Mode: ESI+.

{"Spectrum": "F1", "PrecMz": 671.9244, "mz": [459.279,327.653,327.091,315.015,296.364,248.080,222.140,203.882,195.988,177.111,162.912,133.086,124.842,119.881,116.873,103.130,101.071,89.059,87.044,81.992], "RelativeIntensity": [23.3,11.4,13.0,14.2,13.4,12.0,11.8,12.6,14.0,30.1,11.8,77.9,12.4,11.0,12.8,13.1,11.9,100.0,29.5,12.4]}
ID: Fragments with one fitting formula: 101.071 C4H9N2O+, 89.059 C4H9O2+, 87.044 C4H7O2+. RT = 1.3 min CE 35.

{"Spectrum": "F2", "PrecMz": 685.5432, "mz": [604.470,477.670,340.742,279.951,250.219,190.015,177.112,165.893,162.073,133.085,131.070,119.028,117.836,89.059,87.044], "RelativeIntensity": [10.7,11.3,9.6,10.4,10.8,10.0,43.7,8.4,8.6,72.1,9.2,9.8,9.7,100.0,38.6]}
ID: Fragments with one fitting formula: 131.070 C6H11O3+, 89.059 C4H9O2+, 87.044 C4H7O2+. RT = 1.3 min CE 35.

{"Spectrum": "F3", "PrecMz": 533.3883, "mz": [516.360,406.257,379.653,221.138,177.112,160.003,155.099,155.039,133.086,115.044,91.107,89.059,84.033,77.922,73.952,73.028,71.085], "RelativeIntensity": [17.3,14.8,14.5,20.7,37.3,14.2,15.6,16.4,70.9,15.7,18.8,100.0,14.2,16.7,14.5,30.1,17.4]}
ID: Fragments with one fitting formula: 89.059 C4H9O2+, 73.028 C3H5O2+, 71.085 C5H11+. The spectrum may be mixed. RT = 1.3 min CE 35.

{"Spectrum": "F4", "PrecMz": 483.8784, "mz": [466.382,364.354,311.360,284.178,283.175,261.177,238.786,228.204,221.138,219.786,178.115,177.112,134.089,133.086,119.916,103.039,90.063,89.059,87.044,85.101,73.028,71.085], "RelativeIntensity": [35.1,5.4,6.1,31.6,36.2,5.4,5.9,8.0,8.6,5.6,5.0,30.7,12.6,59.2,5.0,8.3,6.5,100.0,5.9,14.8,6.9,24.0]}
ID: Fragments with one fitting formula: 89.059 C4H9O2+, 85.101 C6H13+, 71.085 C5H11+. The spectrum may be mixed. RT = 1.2 min CE 35.

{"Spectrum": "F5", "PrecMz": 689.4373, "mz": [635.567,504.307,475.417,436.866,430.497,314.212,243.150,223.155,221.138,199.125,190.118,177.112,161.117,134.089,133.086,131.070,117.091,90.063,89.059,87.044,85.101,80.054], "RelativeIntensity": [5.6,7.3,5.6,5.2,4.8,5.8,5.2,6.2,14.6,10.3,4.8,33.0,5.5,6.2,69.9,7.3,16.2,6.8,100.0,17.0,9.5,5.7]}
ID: Fragments with one fitting formula: 117.091 C6H13O2+, 89.059 C4H9O2+, 87.044 C4H7O2+. The spectrum may be mixed. RT = 1.3 min CE 35.

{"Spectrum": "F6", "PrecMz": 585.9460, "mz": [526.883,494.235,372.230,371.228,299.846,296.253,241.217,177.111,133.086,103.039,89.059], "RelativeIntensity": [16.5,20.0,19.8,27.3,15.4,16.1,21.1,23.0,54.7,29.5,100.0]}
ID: Fragments with one fitting formula: 103.039 C4H7O3+, 89.059 C4H9O2+. RT = 1.3 min CE 35.

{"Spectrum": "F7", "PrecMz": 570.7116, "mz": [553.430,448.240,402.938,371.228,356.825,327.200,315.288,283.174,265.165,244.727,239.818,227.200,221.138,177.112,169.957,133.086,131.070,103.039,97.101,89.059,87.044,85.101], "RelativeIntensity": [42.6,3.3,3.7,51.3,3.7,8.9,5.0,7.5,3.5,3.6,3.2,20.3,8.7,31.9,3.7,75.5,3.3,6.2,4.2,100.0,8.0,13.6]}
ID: Fragments with one fitting formula: 89.059 C4H9O2+, 87.044 C4H7O2+, 85.101 C6H13+. RT = 1.2 min CE 35.

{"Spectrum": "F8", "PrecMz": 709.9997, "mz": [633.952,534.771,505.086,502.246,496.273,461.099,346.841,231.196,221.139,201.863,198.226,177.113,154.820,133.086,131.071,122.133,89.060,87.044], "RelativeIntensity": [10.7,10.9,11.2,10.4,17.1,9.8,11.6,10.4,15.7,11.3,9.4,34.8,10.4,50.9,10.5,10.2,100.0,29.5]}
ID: Fragments with one fitting formula: 89.060 C4H9O2+, 87.044 C4H7O2+. The spectrum may be mixed. RT = 1.3 min CE 35.

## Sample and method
Species: Homo sapiens
MS platform: Obitrap ID-X Tribrid
Method: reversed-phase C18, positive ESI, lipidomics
Decomposition stage: Skeletonised
Time: 219 days post-mortem
Clinical group: deceased body donor
Material: tibial bone
Study: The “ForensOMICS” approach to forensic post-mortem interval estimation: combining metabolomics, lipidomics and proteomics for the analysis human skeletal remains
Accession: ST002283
